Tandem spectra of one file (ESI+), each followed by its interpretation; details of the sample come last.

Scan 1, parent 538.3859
538.386[7] "precursor"
184.073[15] "C5H15NO4P+"
125.000[6] "C2H6O4P+"
104.107[100] "C5H14NO+"
86.096[14] "C5H12N+"
60.081[5] "C3H10N+"
Which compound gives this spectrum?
Ion C27H57NO7P+, likely [M+H]+ of C27H56NO7P; structure open. Class: Glycerophospholipids. Estimated probability 0.92. RT = 6.5 min

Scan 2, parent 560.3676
560.371[4] "precursor"
501.295[43] "C24H47NaO7P+ (loss of C3H9N)"
104.107[100] "C5H14NO+"
86.096[15] "C5H12N+"
Identity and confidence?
Probably LPC 19:0, C27H56NO7P, as [M+Na]+. Estimated probability 0.89. RT = 6.6 min

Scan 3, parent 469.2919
469.291[100] "precursor"
425.302[60] "C26H42NaO3+ (loss of CO2)"
407.291[17] "C26H40NaO2+ (loss of CH2O3)"
241.984[5]
177.126[5] "C10H18NaO+"
163.073[45] "C8H12NaO2+"
119.085[5] "C9H11+"
95.086[7] "C7H11+"
81.070[8] "C6H9+"
55.055[5] "C4H7+"
Identity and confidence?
Ion C27H42NaO5+, likely [M+Na]+ of C27H42O5; structure open. Estimated probability 0.84. RT = 6.6 min

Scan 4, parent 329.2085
329.208[100] "precursor"
173.132[21] "C13H17+"
159.117[24] "C12H15+"
145.101[23] "C11H13+"
131.085[36] "C10H11+"
117.070[29] "C9H9+"
95.085[18] "C7H11+"
91.054[20] "C7H7+"
81.070[20] "C6H9+"
67.054[19] "C5H7+"
Which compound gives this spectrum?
Ion C19H30NaO3+, likely [M+Na]+ of C19H30O3; structure open. Estimated probability 0.72. RT = 6.7 min.
Chance of each structure for C19H30O3 [M+Na]+: CC12CC(O)C3C(CCC4CC(O)CCC43C)C1CCC2=O, p=11%; 3beta,7alpha-dihydroxy-5alpha-androstan-17-one, CC12CCC3C(C(O)CC4CC(O)CCC43C)C1CCC2=O, p=11%; none of these, p=78%

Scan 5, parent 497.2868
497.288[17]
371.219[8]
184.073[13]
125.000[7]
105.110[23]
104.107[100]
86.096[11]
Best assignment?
Fragments with one fitting formula: 104.107 C5H14NO+, 86.096 C5H12N+. No formula scored well. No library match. RT = 6.7 min

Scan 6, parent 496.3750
496.378[10] "precursor"
184.073[13] "C5H15NO4P+"
125.000[6] "C2H6O4P+"
104.107[100] "C5H14NO+"
86.096[12] "C5H12N+"
60.081[4] "C3H10N+"
Best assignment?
Probably LPC O-17:0, C25H54NO6P, as [M+H]+. Estimated probability 0.80. RT = 6.7 min

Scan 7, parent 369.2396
369.240[100] "precursor"
351.304[5]
351.230[34] "C22H32NaO2+ (loss of H2O)"
145.101[7] "C11H13+"
131.085[5] "C10H11+"
119.085[4] "C9H11+"
107.086[5] "C8H11+"
81.070[5] "C6H9+"
71.086[5] "C5H11+"
69.070[4] "C5H9+"
What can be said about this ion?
Ion C22H34NaO3+, likely [M+Na]+ of C22H34O3; structure open. Estimated probability 0.89. RT = 6.7 min

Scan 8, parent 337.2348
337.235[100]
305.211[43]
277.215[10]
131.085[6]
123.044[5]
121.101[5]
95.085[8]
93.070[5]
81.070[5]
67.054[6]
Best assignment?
Ion formula probably C18H34NaO4+. This ion alone may not settle the call. RT = 6.8 min

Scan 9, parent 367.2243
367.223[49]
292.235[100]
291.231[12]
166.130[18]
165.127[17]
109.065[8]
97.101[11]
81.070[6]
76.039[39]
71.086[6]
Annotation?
Ion formula probably C22H32NaO3+. This ion alone may not settle the call. Some main peaks are unassigned, so the spectrum may be mixed. RT = 6.9 min

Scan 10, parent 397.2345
397.235[100] "precursor"
379.300[11]
369.315[12]
351.303[7]
157.101[5] "C12H13+"
145.101[6] "C11H13+"
95.085[7] "C7H11+"
81.070[6] "C6H9+"
71.086[6] "C5H11+"
69.070[8] "C5H9+"
What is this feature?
Ion formula probably C23H34NaO4+. This ion alone may not settle the call. Estimated probability 0.73. RT = 6.9 min

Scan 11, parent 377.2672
377.268[100] "precursor"
285.221[89] "C20H29O+ (loss of C3H8O3)"
267.210[61] "C20H27+"
201.163[43] "C15H21+"
187.148[35] "C14H19+"
159.117[36] "C12H15+"
133.101[41] "C10H13+"
131.085[35] "C10H11+"
95.085[35] "C7H11+"
81.070[41] "C6H9+"
What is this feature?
Probably MG 20:5, C23H36O4, as [M+H]+. Estimated probability 0.81. RT = 6.9 min

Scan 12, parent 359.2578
359.257[100] "precursor"
327.232[53] "C22H31O2+ (loss of CH4O)"
313.235[59]
131.085[49] "C10H11+"
105.070[42] "C8H9+"
95.085[44] "C7H11+"
93.070[43] "C7H9+"
91.054[43] "C7H7+"
81.070[44] "C6H9+"
67.055[42] "C5H7+"
Best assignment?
Composition C23H35O3+; not identified further. Estimated probability 1.00. RT = 7.0 min

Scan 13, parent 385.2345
385.234[100] "precursor"
119.085[6] "C9H11+"
107.085[7] "C8H11+"
105.070[10] "C8H9+"
97.101[9] "C7H13+"
95.086[9] "C7H11+"
83.086[6] "C6H11+"
81.070[10] "C6H9+"
79.054[6] "C6H7+"
69.070[15] "C5H9+"
Best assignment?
Ion formula probably C22H34NaO4+. Estimated probability 0.82. RT = 7.0 min

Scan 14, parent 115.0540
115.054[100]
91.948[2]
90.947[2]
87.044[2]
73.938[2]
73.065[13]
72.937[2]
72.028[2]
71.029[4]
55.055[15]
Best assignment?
Ion formula probably C9H7+. RT = 7.0 min

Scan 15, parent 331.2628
331.263[100] "precursor"
145.101[19] "C11H13+"
133.101[25] "C10H13+"
131.085[31] "C10H11+"
119.085[34] "C9H11+"
105.070[42] "C8H9+"
95.085[20] "C7H11+"
91.054[26] "C7H7+"
81.070[22] "C6H9+"
67.054[17] "C5H7+"
What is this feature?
Ion C22H35O2+, likely [M+H]+ of C22H34O2; structure open. Class: Fatty Acyls. Estimated probability 0.81. RT = 7.1 min

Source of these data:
Source given for the study: environmental samples
Acquired on: Q Exactive
Preparation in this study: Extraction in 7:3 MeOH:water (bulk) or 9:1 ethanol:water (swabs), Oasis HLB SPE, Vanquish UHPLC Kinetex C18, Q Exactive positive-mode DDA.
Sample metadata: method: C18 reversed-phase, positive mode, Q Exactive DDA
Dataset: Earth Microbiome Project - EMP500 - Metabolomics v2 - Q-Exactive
